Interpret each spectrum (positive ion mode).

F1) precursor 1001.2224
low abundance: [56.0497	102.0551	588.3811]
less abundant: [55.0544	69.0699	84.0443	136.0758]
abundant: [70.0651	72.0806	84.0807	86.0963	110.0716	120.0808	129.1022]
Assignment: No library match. No formula scored well. Low-mass fragments fit 136.0758 C8H10NO+, 102.0551 C4H8NO2+, 86.0963 C5H12N+, 84.0807 C5H10N+, 84.0443 C4H6NO+, 72.0806 C4H10N+, 70.0651 C4H8N+, 69.0699 C5H9+, 56.0497 C3H6N+, 55.0544 C4H7+. Possible markers: 136.0758 (tyrosine immonium), 86.0963 (leucine or isoleucine immonium), 84.0807 (lysine or pipecolate immonium). Eluted at 315 s.

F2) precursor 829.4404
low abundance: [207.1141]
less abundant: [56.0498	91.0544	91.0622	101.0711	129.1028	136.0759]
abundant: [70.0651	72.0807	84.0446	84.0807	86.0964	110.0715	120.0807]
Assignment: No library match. No formula scored well. Low-mass fragments fit 136.0759 C8H10NO+, 101.0711 C4H9N2O+, 91.0544 C7H7+, 86.0964 C5H12N+, 84.0807 C5H10N+, 84.0446 C4H6NO+, 72.0807 C4H10N+, 70.0651 C4H8N+, 56.0498 C3H6N+. Possible markers: 136.0759 (tyrosine immonium), 86.0964 (leucine or isoleucine immonium), 84.0807 (lysine or pipecolate immonium). Eluted at 316 s.

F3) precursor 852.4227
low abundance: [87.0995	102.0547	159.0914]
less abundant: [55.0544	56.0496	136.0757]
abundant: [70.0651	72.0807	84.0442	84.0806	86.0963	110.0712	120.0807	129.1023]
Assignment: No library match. No formula scored well. Low-mass fragments fit 159.0914 C10H11N2+, 136.0757 C8H10NO+, 110.0712 C5H8N3+, 102.0547 C4H8NO2+, 86.0963 C5H12N+, 84.0806 C5H10N+, 84.0442 C4H6NO+, 72.0807 C4H10N+, 70.0651 C4H8N+, 56.0496 C3H6N+, 55.0544 C4H7+. Possible markers: 136.0757 (tyrosine immonium), 110.0712 (histidine immonium), 86.0963 (leucine or isoleucine immonium). Eluted at 316 s.

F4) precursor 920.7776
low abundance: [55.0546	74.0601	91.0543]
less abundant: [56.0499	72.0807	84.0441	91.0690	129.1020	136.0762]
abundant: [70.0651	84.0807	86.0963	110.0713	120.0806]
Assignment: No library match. No formula scored well. Low-mass fragments fit 136.0762 C8H10NO+, 110.0713 C5H8N3+, 91.0543 C7H7+, 86.0963 C5H12N+, 84.0807 C5H10N+, 84.0441 C4H6NO+, 74.0601 C3H8NO+, 72.0807 C4H10N+, 70.0651 C4H8N+, 56.0499 C3H6N+, 55.0546 C4H7+. Possible markers: 136.0762 (tyrosine immonium), 110.0713 (histidine immonium), 86.0963 (leucine or isoleucine immonium). Eluted at 316 s.

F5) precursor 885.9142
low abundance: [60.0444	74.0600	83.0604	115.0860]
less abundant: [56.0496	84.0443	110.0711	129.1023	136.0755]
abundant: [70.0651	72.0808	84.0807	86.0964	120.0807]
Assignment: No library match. No formula scored well. Low-mass fragments fit 136.0755 C8H10NO+, 115.0860 C5H11N2O+, 110.0711 C5H8N3+, 86.0964 C5H12N+, 84.0807 C5H10N+, 84.0443 C4H6NO+, 83.0604 C4H7N2+, 74.0600 C3H8NO+, 72.0808 C4H10N+, 70.0651 C4H8N+, 60.0444 C2H6NO+, 56.0496 C3H6N+. Possible markers: 110.0711 (histidine immonium), 86.0964 (leucine or isoleucine immonium), 84.0807 (lysine or pipecolate immonium). Eluted at 318 s.

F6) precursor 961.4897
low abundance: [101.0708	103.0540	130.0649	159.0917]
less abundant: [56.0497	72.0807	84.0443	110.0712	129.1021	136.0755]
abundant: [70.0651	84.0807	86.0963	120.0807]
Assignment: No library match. No formula scored well. Low-mass fragments fit 159.0917 C10H11N2+, 136.0755 C8H10NO+, 130.0649 C9H8N+, 110.0712 C5H8N3+, 103.0540 C8H7+, 101.0708 C4H9N2O+, 86.0963 C5H12N+, 84.0807 C5H10N+, 84.0443 C4H6NO+, 72.0807 C4H10N+, 70.0651 C4H8N+, 56.0497 C3H6N+. Possible markers: 136.0755 (tyrosine immonium), 110.0712 (histidine immonium), 86.0963 (leucine or isoleucine immonium). Eluted at 318 s.

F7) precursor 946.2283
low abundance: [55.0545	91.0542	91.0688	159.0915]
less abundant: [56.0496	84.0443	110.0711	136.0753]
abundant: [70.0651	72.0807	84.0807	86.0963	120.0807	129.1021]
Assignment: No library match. No formula scored well. Low-mass fragments fit 159.0915 C10H11N2+, 136.0753 C8H10NO+, 110.0711 C5H8N3+, 91.0542 C7H7+, 86.0963 C5H12N+, 84.0807 C5H10N+, 84.0443 C4H6NO+, 72.0807 C4H10N+, 70.0651 C4H8N+, 56.0496 C3H6N+, 55.0545 C4H7+. Possible markers: 110.0711 (histidine immonium), 86.0963 (leucine or isoleucine immonium), 84.0807 (lysine or pipecolate immonium). Eluted at 318 s.

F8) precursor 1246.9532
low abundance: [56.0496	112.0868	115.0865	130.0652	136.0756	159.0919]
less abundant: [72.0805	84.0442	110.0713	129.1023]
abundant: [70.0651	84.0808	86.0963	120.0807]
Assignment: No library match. No formula scored well. Low-mass fragments fit 136.0756 C8H10NO+, 130.0652 C9H8N+, 115.0865 C5H11N2O+, 112.0868 C5H10N3+, 110.0713 C5H8N3+, 86.0963 C5H12N+, 84.0808 C5H10N+, 84.0442 C4H6NO+, 72.0805 C4H10N+, 70.0651 C4H8N+, 56.0496 C3H6N+. Possible markers: 110.0713 (histidine immonium), 86.0963 (leucine or isoleucine immonium), 84.0808 (lysine or pipecolate immonium). Eluted at 319 s.

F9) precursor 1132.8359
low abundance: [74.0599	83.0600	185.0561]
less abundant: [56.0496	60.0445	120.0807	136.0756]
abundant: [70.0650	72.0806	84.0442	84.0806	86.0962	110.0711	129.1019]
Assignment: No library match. No formula scored well. Low-mass fragments fit 136.0756 C8H10NO+, 110.0711 C5H8N3+, 86.0962 C5H12N+, 84.0806 C5H10N+, 84.0442 C4H6NO+, 83.0600 C4H7N2+, 74.0599 C3H8NO+, 72.0806 C4H10N+, 70.0650 C4H8N+, 60.0445 C2H6NO+, 56.0496 C3H6N+. Possible markers: 136.0756 (tyrosine immonium), 110.0711 (histidine immonium), 86.0962 (leucine or isoleucine immonium). Eluted at 319 s.

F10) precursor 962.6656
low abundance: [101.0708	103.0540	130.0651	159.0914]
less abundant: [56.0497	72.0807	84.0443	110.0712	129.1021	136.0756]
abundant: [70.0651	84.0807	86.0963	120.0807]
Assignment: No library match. No formula scored well. Low-mass fragments fit 159.0914 C10H11N2+, 136.0756 C8H10NO+, 130.0651 C9H8N+, 110.0712 C5H8N3+, 103.0540 C8H7+, 101.0708 C4H9N2O+, 86.0963 C5H12N+, 84.0807 C5H10N+, 84.0443 C4H6NO+, 72.0807 C4H10N+, 70.0651 C4H8N+, 56.0497 C3H6N+. Possible markers: 136.0756 (tyrosine immonium), 110.0712 (histidine immonium), 86.0963 (leucine or isoleucine immonium). Eluted at 319 s.

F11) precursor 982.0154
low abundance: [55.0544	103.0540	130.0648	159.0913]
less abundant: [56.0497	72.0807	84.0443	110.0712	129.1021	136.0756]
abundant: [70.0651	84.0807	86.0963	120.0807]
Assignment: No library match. No formula scored well. Low-mass fragments fit 159.0913 C10H11N2+, 136.0756 C8H10NO+, 130.0648 C9H8N+, 110.0712 C5H8N3+, 103.0540 C8H7+, 86.0963 C5H12N+, 84.0807 C5H10N+, 84.0443 C4H6NO+, 72.0807 C4H10N+, 70.0651 C4H8N+, 56.0497 C3H6N+, 55.0544 C4H7+. Possible markers: 136.0756 (tyrosine immonium), 110.0712 (histidine immonium), 86.0963 (leucine or isoleucine immonium). Eluted at 320 s.

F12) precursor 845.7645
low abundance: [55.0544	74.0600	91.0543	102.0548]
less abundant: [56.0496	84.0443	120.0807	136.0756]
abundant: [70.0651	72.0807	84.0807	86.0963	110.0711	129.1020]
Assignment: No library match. No formula scored well. Low-mass fragments fit 136.0756 C8H10NO+, 110.0711 C5H8N3+, 102.0548 C4H8NO2+, 91.0543 C7H7+, 86.0963 C5H12N+, 84.0807 C5H10N+, 84.0443 C4H6NO+, 74.0600 C3H8NO+, 72.0807 C4H10N+, 70.0651 C4H8N+, 56.0496 C3H6N+, 55.0544 C4H7+. Possible markers: 110.0711 (histidine immonium), 86.0963 (leucine or isoleucine immonium), 84.0807 (lysine or pipecolate immonium). Eluted at 320 s.

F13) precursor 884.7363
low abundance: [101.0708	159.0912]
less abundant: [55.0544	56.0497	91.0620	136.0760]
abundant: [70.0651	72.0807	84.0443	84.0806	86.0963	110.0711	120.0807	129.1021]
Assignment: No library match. No formula scored well. Low-mass fragments fit 159.0912 C10H11N2+, 136.0760 C8H10NO+, 110.0711 C5H8N3+, 101.0708 C4H9N2O+, 86.0963 C5H12N+, 84.0806 C5H10N+, 84.0443 C4H6NO+, 72.0807 C4H10N+, 70.0651 C4H8N+, 56.0497 C3H6N+, 55.0544 C4H7+. Possible markers: 136.0760 (tyrosine immonium), 110.0711 (histidine immonium), 86.0963 (leucine or isoleucine immonium). Eluted at 320 s.

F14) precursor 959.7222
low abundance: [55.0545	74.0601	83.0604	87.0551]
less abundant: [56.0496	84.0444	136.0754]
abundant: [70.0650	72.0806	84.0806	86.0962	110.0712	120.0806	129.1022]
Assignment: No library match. No formula scored well. Low-mass fragments fit 136.0754 C8H10NO+, 110.0712 C5H8N3+, 87.0551 C3H7N2O+, 86.0962 C5H12N+, 84.0806 C5H10N+, 84.0444 C4H6NO+, 83.0604 C4H7N2+, 74.0601 C3H8NO+, 72.0806 C4H10N+, 70.0650 C4H8N+, 56.0496 C3H6N+, 55.0545 C4H7+. Possible markers: 136.0754 (tyrosine immonium), 110.0712 (histidine immonium), 86.0962 (leucine or isoleucine immonium). Eluted at 321 s.

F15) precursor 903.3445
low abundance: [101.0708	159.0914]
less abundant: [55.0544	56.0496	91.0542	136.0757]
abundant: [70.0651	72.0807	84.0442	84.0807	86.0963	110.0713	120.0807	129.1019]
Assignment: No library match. No formula scored well. Low-mass fragments fit 159.0914 C10H11N2+, 136.0757 C8H10NO+, 110.0713 C5H8N3+, 101.0708 C4H9N2O+, 91.0542 C7H7+, 86.0963 C5H12N+, 84.0807 C5H10N+, 84.0442 C4H6NO+, 72.0807 C4H10N+, 70.0651 C4H8N+, 56.0496 C3H6N+, 55.0544 C4H7+. Possible markers: 136.0757 (tyrosine immonium), 110.0713 (histidine immonium), 86.0963 (leucine or isoleucine immonium). Eluted at 322 s.

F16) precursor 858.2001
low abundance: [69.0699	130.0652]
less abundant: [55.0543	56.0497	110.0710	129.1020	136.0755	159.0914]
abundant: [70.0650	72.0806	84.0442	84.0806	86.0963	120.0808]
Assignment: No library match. No formula scored well. Low-mass fragments fit 159.0914 C10H11N2+, 136.0755 C8H10NO+, 130.0652 C9H8N+, 110.0710 C5H8N3+, 86.0963 C5H12N+, 84.0806 C5H10N+, 84.0442 C4H6NO+, 72.0806 C4H10N+, 70.0650 C4H8N+, 69.0699 C5H9+, 56.0497 C3H6N+, 55.0543 C4H7+. Possible markers: 136.0755 (tyrosine immonium), 110.0710 (histidine immonium), 86.0963 (leucine or isoleucine immonium). Eluted at 323 s.

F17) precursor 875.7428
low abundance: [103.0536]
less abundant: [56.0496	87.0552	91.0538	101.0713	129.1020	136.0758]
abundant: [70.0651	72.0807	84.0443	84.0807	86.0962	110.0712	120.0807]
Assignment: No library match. No formula scored well. Low-mass fragments fit 136.0758 C8H10NO+, 110.0712 C5H8N3+, 103.0536 C8H7+, 101.0713 C4H9N2O+, 91.0538 C7H7+, 87.0552 C3H7N2O+, 86.0962 C5H12N+, 84.0807 C5H10N+, 84.0443 C4H6NO+, 72.0807 C4H10N+, 70.0651 C4H8N+, 56.0496 C3H6N+. Possible markers: 136.0758 (tyrosine immonium), 110.0712 (histidine immonium), 86.0962 (leucine or isoleucine immonium). Eluted at 323 s.

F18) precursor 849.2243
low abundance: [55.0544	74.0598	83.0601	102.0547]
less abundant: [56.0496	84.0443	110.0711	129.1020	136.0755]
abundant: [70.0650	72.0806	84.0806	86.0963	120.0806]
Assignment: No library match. No formula scored well. Low-mass fragments fit 136.0755 C8H10NO+, 110.0711 C5H8N3+, 102.0547 C4H8NO2+, 86.0963 C5H12N+, 84.0806 C5H10N+, 84.0443 C4H6NO+, 83.0601 C4H7N2+, 74.0598 C3H8NO+, 72.0806 C4H10N+, 70.0650 C4H8N+, 56.0496 C3H6N+, 55.0544 C4H7+. Possible markers: 110.0711 (histidine immonium), 86.0963 (leucine or isoleucine immonium), 84.0806 (lysine or pipecolate immonium). Eluted at 323 s.

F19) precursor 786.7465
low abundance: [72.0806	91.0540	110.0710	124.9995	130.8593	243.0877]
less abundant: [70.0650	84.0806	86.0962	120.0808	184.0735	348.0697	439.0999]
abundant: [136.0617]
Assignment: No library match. No formula scored well. Low-mass fragments fit 136.0617 C5H6N5+, 110.0710 C5H8N3+, 91.0540 C7H7+, 86.0962 C5H12N+, 84.0806 C5H10N+, 72.0806 C4H10N+, 70.0650 C4H8N+. Possible markers: 136.0617 (protonated adenine), 70.0650 (proline immonium). Eluted at 324 s.

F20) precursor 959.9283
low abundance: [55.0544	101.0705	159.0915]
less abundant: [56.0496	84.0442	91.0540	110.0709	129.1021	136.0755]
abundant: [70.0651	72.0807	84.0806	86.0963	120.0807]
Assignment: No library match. No formula scored well. Low-mass fragments fit 159.0915 C10H11N2+, 136.0755 C8H10NO+, 110.0709 C5H8N3+, 101.0705 C4H9N2O+, 91.0540 C7H7+, 86.0963 C5H12N+, 84.0806 C5H10N+, 84.0442 C4H6NO+, 72.0807 C4H10N+, 70.0651 C4H8N+, 56.0496 C3H6N+, 55.0544 C4H7+. Possible markers: 136.0755 (tyrosine immonium), 110.0709 (histidine immonium), 91.0540 (benzyl or tropylium). Eluted at 325 s.

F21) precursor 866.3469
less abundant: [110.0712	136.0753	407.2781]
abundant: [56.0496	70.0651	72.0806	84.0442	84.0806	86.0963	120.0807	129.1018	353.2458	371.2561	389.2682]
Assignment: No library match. No formula scored well. Low-mass fragments fit 136.0753 C8H10NO+, 110.0712 C5H8N3+, 86.0963 C5H12N+, 84.0806 C5H10N+, 84.0442 C4H6NO+, 72.0806 C4H10N+, 70.0651 C4H8N+, 56.0496 C3H6N+. Possible markers: 136.0753 (tyrosine immonium), 110.0712 (histidine immonium), 86.0963 (leucine or isoleucine immonium). Eluted at 328 s.

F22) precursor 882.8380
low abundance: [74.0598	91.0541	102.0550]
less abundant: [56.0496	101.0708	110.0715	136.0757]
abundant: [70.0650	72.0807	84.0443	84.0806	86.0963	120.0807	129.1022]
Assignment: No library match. No formula scored well. Low-mass fragments fit 136.0757 C8H10NO+, 102.0550 C4H8NO2+, 101.0708 C4H9N2O+, 91.0541 C7H7+, 86.0963 C5H12N+, 84.0806 C5H10N+, 84.0443 C4H6NO+, 74.0598 C3H8NO+, 72.0807 C4H10N+, 70.0650 C4H8N+, 56.0496 C3H6N+. Possible markers: 136.0757 (tyrosine immonium), 86.0963 (leucine or isoleucine immonium), 84.0806 (lysine or pipecolate immonium). Eluted at 328 s.

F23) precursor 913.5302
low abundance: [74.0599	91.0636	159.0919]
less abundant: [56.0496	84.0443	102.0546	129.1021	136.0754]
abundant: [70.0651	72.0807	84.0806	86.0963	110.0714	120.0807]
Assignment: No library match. No formula scored well. Low-mass fragments fit 159.0919 C10H11N2+, 136.0754 C8H10NO+, 110.0714 C5H8N3+, 102.0546 C4H8NO2+, 86.0963 C5H12N+, 84.0806 C5H10N+, 84.0443 C4H6NO+, 74.0599 C3H8NO+, 72.0807 C4H10N+, 70.0651 C4H8N+, 56.0496 C3H6N+. Possible markers: 136.0754 (tyrosine immonium), 110.0714 (histidine immonium), 86.0963 (leucine or isoleucine immonium). Eluted at 330 s.

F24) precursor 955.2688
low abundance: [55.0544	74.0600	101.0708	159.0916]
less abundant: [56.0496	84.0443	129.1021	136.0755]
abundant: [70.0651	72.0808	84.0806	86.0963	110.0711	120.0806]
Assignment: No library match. No formula scored well. Low-mass fragments fit 159.0916 C10H11N2+, 136.0755 C8H10NO+, 110.0711 C5H8N3+, 101.0708 C4H9N2O+, 86.0963 C5H12N+, 84.0806 C5H10N+, 84.0443 C4H6NO+, 74.0600 C3H8NO+, 72.0808 C4H10N+, 70.0651 C4H8N+, 56.0496 C3H6N+, 55.0544 C4H7+. Possible markers: 110.0711 (histidine immonium), 86.0963 (leucine or isoleucine immonium), 84.0806 (lysine or pipecolate immonium). Eluted at 335 s.

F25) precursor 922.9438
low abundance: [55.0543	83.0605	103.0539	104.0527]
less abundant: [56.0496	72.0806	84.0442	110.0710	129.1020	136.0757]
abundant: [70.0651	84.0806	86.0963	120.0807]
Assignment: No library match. No formula scored well. Low-mass fragments fit 136.0757 C8H10NO+, 110.0710 C5H8N3+, 103.0539 C8H7+, 86.0963 C5H12N+, 84.0806 C5H10N+, 84.0442 C4H6NO+, 83.0605 C4H7N2+, 72.0806 C4H10N+, 70.0651 C4H8N+, 56.0496 C3H6N+, 55.0543 C4H7+. Possible markers: 136.0757 (tyrosine immonium), 110.0710 (histidine immonium), 86.0963 (leucine or isoleucine immonium). Eluted at 336 s.

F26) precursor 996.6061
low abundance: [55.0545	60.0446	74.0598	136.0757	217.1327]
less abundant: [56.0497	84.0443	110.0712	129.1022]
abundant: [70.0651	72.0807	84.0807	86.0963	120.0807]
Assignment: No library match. No formula scored well. Low-mass fragments fit 136.0757 C8H10NO+, 110.0712 C5H8N3+, 86.0963 C5H12N+, 84.0807 C5H10N+, 84.0443 C4H6NO+, 74.0598 C3H8NO+, 72.0807 C4H10N+, 70.0651 C4H8N+, 60.0446 C2H6NO+, 56.0497 C3H6N+, 55.0545 C4H7+. Possible markers: 110.0712 (histidine immonium), 86.0963 (leucine or isoleucine immonium), 84.0807 (lysine or pipecolate immonium). Eluted at 336 s.

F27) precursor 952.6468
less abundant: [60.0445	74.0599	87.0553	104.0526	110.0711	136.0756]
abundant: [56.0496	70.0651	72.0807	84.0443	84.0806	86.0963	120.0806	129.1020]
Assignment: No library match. No formula scored well. Low-mass fragments fit 136.0756 C8H10NO+, 110.0711 C5H8N3+, 87.0553 C3H7N2O+, 86.0963 C5H12N+, 84.0806 C5H10N+, 84.0443 C4H6NO+, 74.0599 C3H8NO+, 72.0807 C4H10N+, 70.0651 C4H8N+, 60.0445 C2H6NO+, 56.0496 C3H6N+. Possible markers: 136.0756 (tyrosine immonium), 110.0711 (histidine immonium), 86.0963 (leucine or isoleucine immonium). Eluted at 338 s.

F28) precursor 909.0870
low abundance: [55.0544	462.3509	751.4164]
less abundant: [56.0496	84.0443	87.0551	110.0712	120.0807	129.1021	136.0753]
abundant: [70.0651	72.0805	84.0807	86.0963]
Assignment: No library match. No formula scored well. Low-mass fragments fit 136.0753 C8H10NO+, 110.0712 C5H8N3+, 87.0551 C3H7N2O+, 86.0963 C5H12N+, 84.0807 C5H10N+, 84.0443 C4H6NO+, 72.0805 C4H10N+, 70.0651 C4H8N+, 56.0496 C3H6N+, 55.0544 C4H7+. Possible markers: 136.0753 (tyrosine immonium), 110.0712 (histidine immonium), 86.0963 (leucine or isoleucine immonium). Eluted at 342 s.

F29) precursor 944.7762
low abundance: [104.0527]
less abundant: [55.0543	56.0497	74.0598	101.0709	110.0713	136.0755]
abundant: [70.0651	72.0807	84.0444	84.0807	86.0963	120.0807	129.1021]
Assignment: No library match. No formula scored well. Low-mass fragments fit 136.0755 C8H10NO+, 110.0713 C5H8N3+, 101.0709 C4H9N2O+, 86.0963 C5H12N+, 84.0807 C5H10N+, 84.0444 C4H6NO+, 74.0598 C3H8NO+, 72.0807 C4H10N+, 70.0651 C4H8N+, 56.0497 C3H6N+, 55.0543 C4H7+. Possible markers: 136.0755 (tyrosine immonium), 110.0713 (histidine immonium), 86.0963 (leucine or isoleucine immonium). Eluted at 342 s.

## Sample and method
Organism or sample type: Mus musculus
MS platform: Q Exactive
This injection: material: liver; genotype: Baat knockout; extract: 70% methanol
Study: BAAT knockout mouse metabolome
MassIVE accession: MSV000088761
